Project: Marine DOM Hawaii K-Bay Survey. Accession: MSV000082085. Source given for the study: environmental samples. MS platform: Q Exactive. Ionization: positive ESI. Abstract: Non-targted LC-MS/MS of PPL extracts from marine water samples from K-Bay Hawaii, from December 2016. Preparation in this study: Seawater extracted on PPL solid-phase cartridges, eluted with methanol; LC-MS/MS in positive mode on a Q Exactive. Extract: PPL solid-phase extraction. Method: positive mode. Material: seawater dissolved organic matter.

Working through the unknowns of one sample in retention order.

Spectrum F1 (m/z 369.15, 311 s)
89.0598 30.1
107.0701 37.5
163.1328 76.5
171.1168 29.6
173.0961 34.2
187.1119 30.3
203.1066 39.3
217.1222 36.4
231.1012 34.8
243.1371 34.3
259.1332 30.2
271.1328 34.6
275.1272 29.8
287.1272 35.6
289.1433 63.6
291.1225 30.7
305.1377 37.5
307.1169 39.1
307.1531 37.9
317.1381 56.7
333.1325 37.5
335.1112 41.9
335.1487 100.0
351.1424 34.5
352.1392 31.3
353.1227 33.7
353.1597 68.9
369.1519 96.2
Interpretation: Fragments with one fitting formula: 171.1168 C13H15+, 163.1328 C8H19O3+, 107.0701 C4H11O3+, 89.0598 C4H9O2+.

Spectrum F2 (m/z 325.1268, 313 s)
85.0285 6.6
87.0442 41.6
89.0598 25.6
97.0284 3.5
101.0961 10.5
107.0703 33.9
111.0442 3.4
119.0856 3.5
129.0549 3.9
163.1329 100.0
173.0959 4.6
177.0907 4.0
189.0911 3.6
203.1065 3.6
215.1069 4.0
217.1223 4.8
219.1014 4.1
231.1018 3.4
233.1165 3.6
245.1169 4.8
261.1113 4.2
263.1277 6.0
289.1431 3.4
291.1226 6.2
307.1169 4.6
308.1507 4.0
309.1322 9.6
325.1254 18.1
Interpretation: Fragments with one fitting formula: 163.1329 C8H19O3+, 107.0703 C4H11O3+, 89.0598 C4H9O2+, 87.0442 C4H7O2+, 85.0285 C4H5O2+.

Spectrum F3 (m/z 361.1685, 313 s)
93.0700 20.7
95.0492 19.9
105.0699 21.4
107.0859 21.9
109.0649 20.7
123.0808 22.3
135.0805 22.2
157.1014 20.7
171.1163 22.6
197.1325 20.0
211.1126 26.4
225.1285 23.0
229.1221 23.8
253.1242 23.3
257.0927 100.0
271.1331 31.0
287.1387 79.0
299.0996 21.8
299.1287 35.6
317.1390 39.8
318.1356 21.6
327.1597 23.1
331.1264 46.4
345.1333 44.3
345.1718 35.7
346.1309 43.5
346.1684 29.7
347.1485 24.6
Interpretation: Fragments with one fitting formula: 157.1014 C12H13+, 107.0859 C8H11+, 105.0699 C8H9+, 93.0700 C7H9+.

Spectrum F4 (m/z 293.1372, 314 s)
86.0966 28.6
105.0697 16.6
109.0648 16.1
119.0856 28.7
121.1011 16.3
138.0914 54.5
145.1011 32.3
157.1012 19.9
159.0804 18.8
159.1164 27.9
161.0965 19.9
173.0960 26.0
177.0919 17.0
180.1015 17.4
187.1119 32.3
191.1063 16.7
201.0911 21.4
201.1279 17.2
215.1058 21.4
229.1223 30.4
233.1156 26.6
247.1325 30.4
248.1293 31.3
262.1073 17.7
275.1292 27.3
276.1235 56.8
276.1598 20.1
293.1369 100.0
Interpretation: Reads as calcium adduct ion (CaC13H23N3O2+).

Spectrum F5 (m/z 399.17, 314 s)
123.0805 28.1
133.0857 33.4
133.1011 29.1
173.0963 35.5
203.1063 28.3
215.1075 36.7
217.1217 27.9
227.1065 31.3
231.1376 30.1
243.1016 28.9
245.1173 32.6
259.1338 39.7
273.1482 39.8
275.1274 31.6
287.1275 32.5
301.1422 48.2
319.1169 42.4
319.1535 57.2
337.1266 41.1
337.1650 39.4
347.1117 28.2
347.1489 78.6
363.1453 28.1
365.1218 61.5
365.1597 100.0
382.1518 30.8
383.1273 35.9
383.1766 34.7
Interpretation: Reads as metal adduct ion.

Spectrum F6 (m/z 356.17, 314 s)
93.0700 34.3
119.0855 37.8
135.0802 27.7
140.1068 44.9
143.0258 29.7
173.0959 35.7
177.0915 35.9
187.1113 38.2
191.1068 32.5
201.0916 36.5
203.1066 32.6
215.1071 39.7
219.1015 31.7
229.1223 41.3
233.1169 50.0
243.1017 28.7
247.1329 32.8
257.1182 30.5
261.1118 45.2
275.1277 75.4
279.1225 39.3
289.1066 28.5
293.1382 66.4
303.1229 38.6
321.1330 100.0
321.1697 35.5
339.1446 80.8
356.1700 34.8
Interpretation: Fragments with one fitting formula: 119.0855 C9H11+, 93.0700 C7H9+.

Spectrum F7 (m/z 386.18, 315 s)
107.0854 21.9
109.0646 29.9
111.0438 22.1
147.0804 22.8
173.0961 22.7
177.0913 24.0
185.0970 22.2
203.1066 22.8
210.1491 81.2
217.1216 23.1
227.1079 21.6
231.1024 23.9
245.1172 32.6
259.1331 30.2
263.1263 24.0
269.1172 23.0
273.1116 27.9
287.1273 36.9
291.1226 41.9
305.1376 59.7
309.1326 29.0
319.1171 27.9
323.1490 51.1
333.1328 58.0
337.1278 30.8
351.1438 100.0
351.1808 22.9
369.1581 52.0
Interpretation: Fragments with one fitting formula: 107.0854 C8H11+.

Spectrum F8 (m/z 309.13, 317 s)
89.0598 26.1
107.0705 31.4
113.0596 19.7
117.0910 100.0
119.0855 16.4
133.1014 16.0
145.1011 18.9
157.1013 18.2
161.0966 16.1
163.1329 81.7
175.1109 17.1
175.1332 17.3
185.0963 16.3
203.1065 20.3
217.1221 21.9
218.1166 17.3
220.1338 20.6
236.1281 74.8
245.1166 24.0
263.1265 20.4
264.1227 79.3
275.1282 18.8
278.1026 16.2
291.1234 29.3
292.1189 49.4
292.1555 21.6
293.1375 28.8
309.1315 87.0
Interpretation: Reads as calcium adduct ion (CaC10H25N2O6+).

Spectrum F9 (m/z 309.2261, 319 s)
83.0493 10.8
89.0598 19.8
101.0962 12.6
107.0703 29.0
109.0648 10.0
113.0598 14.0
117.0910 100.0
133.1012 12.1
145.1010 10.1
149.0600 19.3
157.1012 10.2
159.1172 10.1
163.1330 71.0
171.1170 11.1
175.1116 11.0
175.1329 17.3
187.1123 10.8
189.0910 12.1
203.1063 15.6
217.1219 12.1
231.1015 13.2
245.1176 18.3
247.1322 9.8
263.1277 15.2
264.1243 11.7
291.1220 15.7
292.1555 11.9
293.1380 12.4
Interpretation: Fragments with one fitting formula: 163.1330 C8H19O3+, 133.1012 C10H13+, 107.0703 C4H11O3+, 89.0598 C4H9O2+.

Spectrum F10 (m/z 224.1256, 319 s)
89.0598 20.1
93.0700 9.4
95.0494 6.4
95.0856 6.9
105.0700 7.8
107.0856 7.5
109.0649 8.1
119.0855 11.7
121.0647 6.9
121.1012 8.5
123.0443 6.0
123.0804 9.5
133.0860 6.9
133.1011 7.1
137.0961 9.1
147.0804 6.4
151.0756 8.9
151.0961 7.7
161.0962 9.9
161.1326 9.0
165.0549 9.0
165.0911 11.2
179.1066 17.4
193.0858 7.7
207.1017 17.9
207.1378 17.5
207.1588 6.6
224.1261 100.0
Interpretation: Fragments with one fitting formula: 95.0856 C7H11+, 89.0598 C4H9O2+.

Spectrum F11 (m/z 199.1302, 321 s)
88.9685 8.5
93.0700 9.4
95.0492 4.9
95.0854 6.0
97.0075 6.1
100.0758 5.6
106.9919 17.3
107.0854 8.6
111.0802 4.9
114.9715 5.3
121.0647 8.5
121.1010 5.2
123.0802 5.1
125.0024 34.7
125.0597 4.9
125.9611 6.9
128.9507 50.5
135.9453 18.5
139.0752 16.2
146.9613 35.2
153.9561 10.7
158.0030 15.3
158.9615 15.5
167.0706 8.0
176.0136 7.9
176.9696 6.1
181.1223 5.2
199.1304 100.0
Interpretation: Not annotated.

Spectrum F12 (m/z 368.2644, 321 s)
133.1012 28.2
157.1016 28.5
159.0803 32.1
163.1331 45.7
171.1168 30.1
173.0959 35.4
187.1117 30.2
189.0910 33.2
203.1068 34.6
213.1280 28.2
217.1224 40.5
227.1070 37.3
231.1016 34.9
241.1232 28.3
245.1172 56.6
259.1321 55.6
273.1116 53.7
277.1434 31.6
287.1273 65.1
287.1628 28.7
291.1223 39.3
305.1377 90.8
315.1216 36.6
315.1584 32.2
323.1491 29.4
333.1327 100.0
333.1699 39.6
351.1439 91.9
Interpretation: Fragments with one fitting formula: 171.1168 C13H15+, 163.1331 C8H19O3+, 157.1016 C12H13+, 133.1012 C10H13+.

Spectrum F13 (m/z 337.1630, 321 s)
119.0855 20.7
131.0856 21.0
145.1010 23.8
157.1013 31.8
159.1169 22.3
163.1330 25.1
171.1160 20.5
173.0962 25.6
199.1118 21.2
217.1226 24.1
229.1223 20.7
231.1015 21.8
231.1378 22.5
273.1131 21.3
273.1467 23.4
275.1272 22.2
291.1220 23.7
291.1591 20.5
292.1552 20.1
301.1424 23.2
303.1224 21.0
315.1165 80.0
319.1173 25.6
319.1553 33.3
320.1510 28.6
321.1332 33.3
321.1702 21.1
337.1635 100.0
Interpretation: Fragments with one fitting formula: 163.1330 C8H19O3+, 159.1169 C12H15+, 157.1013 C12H13+, 145.1010 C11H13+, 131.0856 C10H11+, 119.0855 C9H11+.

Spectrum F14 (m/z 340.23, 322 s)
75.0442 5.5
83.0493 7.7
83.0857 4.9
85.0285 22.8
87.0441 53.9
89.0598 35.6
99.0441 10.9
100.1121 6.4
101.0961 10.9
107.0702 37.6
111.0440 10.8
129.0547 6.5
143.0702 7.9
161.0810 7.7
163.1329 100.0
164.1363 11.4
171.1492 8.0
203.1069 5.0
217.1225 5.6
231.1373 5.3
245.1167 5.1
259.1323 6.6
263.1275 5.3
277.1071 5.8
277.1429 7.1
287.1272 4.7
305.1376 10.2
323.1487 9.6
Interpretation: Fragments with one fitting formula: 107.0702 C4H11O3+, 100.1121 C6H14N+, 89.0598 C4H9O2+, 87.0441 C4H7O2+, 85.0285 C4H5O2+, 75.0442 C3H7O2+.

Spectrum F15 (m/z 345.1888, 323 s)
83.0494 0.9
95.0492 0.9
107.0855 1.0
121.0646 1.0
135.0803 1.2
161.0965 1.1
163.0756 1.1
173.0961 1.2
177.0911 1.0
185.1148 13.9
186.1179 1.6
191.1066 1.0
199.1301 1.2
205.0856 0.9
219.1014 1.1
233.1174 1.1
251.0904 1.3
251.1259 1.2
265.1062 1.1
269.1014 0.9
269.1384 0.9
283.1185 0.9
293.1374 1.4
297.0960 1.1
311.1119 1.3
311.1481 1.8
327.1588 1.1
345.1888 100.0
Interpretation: Fragments with one fitting formula: 107.0855 C8H11+.

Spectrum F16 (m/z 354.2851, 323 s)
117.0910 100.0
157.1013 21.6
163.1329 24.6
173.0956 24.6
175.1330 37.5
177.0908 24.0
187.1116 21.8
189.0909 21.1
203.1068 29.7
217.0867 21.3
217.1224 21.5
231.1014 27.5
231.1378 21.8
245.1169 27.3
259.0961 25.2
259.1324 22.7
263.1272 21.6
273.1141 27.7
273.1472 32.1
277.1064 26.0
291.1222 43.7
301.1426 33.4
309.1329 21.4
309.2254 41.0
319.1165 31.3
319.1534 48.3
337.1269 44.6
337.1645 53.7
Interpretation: Fragments with one fitting formula: 163.1329 C8H19O3+.

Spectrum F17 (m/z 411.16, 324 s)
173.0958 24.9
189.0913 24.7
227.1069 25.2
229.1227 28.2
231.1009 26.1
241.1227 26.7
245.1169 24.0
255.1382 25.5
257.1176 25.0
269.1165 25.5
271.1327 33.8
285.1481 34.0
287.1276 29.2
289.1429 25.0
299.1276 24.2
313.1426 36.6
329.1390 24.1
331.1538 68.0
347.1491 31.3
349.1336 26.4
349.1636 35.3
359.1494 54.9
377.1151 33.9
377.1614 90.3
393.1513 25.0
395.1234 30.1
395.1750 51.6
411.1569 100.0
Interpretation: Reads as calcium adduct ion (CaC15H33NO7S+).

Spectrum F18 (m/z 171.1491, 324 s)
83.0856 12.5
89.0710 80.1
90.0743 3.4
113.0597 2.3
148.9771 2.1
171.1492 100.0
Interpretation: Fragments with one fitting formula: 89.0710 C3H9N2O+, 83.0856 C6H11+.

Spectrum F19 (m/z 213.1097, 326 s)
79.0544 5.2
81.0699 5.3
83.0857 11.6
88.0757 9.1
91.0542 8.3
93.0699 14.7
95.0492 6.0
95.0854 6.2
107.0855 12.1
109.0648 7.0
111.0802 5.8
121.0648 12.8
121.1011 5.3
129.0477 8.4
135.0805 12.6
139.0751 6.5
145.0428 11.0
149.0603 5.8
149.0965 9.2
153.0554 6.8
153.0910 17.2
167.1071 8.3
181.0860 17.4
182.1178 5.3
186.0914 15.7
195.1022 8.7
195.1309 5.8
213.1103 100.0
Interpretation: Fragments with one fitting formula: 153.0554 C8H9O3+, 88.0757 C4H10NO+, 83.0857 C6H11+.
